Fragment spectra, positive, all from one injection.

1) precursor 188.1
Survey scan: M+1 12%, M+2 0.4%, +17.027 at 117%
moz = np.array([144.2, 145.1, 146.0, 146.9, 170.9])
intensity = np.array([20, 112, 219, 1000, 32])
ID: Tentative composition C11H10NO2+. The call may need more than this one scan. Elutes at 344 s. CE 35.

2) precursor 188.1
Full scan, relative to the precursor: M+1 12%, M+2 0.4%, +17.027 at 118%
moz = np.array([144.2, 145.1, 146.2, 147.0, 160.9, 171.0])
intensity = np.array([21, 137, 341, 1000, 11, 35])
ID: Tentative composition C11H10NO2+. The call may need more than this one scan. Elutes at 350 s. CE 35.

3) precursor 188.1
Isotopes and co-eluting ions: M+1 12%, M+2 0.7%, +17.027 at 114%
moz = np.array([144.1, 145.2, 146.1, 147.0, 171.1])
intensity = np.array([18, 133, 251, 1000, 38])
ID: Tentative composition C11H10NO2+. The call may need more than this one scan. Elutes at 346 s. CE 35.

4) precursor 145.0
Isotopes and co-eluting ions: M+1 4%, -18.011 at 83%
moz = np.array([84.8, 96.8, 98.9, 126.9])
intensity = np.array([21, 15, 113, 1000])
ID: Tentative composition C6H9O4+. The call may need more than this one scan. Elutes at 386 s. CE 35.

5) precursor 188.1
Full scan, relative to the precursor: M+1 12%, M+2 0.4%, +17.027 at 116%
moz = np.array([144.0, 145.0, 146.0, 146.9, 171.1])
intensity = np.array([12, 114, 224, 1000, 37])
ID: Tentative composition C11H10NO2+. The call may need more than this one scan. Elutes at 349 s. CE 35.

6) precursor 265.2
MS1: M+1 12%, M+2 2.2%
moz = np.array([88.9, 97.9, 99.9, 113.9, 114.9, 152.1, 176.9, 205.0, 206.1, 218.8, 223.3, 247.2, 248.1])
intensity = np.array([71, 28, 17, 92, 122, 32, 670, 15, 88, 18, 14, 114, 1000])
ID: Tentative composition C14H21N2O3+. The call may need more than this one scan. Elutes at 412 s. CE 35.

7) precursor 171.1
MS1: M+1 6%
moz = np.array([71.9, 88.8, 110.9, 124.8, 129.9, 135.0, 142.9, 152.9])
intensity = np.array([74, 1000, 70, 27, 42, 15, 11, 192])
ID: Tentative composition C9H19N2O+. The call may need more than this one scan. Elutes at 419 s. CE 35.

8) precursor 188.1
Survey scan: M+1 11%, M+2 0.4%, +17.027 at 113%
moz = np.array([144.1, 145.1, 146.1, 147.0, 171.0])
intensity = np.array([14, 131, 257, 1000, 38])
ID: Tentative composition C11H10NO2+. The call may need more than this one scan. Elutes at 348 s. CE 35.

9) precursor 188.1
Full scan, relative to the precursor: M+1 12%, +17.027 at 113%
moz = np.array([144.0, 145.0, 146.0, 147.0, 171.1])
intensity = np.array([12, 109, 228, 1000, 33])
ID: Tentative composition C11H10NO2+. The call may need more than this one scan. Elutes at 341 s. CE 35.

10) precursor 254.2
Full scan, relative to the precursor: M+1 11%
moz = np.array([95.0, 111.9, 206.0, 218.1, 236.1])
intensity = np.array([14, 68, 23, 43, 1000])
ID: Tentative composition C13H24N3O2+. The call may need more than this one scan. Elutes at 426 s. CE 35.

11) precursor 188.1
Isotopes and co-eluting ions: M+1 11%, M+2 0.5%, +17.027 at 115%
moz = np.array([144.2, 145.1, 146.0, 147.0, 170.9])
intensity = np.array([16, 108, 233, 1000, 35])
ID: Tentative composition C11H10NO2+. The call may need more than this one scan. Elutes at 338 s. CE 35.

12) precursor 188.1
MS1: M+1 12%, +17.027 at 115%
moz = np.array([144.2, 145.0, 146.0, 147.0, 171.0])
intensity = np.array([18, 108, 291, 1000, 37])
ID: Tentative composition C11H10NO2+. The call may need more than this one scan. Elutes at 343 s. CE 35.

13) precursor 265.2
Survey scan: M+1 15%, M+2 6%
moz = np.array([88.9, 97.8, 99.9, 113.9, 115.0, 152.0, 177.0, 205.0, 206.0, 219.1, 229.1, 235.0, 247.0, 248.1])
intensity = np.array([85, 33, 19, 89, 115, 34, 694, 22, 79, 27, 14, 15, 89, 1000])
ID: Tentative composition C14H21N2O3+. The call may need more than this one scan. Elutes at 417 s. CE 35.

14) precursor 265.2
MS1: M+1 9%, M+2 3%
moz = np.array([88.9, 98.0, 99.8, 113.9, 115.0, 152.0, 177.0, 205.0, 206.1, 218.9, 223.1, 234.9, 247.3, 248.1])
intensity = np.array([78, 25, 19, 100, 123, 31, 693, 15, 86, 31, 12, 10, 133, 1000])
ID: Tentative composition C14H21N2O3+. The call may need more than this one scan. Elutes at 416 s. CE 35.

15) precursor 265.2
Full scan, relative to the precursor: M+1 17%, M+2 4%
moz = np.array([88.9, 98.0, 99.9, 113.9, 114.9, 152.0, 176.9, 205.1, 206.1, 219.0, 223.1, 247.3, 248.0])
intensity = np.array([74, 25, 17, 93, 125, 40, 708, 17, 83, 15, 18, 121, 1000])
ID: Tentative composition C14H21N2O3+. The call may need more than this one scan. Elutes at 411 s. CE 35.

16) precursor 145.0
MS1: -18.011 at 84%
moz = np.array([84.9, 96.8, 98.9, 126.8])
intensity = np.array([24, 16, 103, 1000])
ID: Tentative composition C6H9O4+. The call may need more than this one scan. Elutes at 393 s. CE 35.

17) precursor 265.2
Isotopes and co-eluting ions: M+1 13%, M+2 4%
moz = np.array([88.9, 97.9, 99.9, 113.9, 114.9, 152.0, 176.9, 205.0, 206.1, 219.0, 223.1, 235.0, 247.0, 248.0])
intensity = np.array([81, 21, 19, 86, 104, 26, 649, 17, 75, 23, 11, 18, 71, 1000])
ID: Tentative composition C14H21N2O3+. The call may need more than this one scan. Elutes at 408 s. CE 35.

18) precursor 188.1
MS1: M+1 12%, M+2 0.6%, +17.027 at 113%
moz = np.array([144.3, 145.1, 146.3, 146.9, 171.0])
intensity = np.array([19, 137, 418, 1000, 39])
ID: Tentative composition C11H10NO2+. The call may need more than this one scan. Elutes at 340 s. CE 35.

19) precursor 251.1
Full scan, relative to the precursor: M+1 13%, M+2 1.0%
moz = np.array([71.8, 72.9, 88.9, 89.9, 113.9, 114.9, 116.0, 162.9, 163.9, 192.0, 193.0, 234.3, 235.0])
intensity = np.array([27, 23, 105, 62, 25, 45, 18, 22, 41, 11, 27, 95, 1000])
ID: Tentative composition C13H19N2O3+. The call may need more than this one scan. Elutes at 378 s. CE 35.

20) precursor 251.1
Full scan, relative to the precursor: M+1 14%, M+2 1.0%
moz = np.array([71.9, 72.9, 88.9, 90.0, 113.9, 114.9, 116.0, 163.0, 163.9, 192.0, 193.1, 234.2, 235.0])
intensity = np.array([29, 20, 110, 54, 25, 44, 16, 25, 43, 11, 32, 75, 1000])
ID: Tentative composition C13H19N2O3+. The call may need more than this one scan. Elutes at 371 s. CE 35.

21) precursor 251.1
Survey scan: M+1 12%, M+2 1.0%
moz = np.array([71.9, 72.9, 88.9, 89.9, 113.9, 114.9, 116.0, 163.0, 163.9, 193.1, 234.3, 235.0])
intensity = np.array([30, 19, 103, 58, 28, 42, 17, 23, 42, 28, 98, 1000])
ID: Tentative composition C13H19N2O3+. The call may need more than this one scan. Elutes at 370 s. CE 35.

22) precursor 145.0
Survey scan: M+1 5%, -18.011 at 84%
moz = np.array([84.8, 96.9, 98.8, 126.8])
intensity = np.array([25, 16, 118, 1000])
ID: Tentative composition C6H9O4+. The call may need more than this one scan. Elutes at 391 s. CE 35.

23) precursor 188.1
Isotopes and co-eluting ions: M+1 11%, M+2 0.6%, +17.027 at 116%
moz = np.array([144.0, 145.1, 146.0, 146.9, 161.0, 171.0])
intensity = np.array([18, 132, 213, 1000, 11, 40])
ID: Tentative composition C11H10NO2+. The call may need more than this one scan. Elutes at 342 s. CE 35.

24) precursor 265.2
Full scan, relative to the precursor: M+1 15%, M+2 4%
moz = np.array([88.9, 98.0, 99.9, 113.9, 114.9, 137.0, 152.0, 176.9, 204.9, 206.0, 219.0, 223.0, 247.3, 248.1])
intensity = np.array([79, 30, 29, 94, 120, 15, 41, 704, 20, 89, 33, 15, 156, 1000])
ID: Tentative composition C14H21N2O3+. The call may need more than this one scan. Elutes at 405 s. CE 35.

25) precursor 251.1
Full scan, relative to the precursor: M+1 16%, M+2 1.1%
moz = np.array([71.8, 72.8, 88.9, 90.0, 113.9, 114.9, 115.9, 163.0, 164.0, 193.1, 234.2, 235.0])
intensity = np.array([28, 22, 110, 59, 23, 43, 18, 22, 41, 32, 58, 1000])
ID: Tentative composition C13H19N2O3+. The call may need more than this one scan. Elutes at 367 s. CE 35.

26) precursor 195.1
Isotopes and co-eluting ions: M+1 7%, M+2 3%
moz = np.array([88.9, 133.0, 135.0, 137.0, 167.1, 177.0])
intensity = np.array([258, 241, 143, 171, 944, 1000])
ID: Tentative composition C8H11N4O2+. The call may need more than this one scan. Elutes at 391 s. CE 35.

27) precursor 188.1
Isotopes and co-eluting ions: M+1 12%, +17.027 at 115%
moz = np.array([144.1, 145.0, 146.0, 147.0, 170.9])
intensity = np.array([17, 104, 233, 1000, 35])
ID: Tentative composition C11H10NO2+. The call may need more than this one scan. Elutes at 351 s. CE 35.

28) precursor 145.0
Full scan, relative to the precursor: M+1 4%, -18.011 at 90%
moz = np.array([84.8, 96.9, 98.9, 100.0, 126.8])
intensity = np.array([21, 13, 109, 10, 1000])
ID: Tentative composition C6H9O4+. The call may need more than this one scan. Elutes at 423 s. CE 35.

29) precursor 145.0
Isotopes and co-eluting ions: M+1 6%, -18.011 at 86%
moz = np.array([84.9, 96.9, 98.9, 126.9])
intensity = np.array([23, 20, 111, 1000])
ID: Tentative composition C6H9O4+. The call may need more than this one scan. Elutes at 425 s. CE 35.

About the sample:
Species named by the depositors: Solanum lycopersicum
Mass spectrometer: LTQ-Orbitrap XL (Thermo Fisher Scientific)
This injection: tissue: fruit; dev stage: stage 4 fruit; isolate: KTP001
Title: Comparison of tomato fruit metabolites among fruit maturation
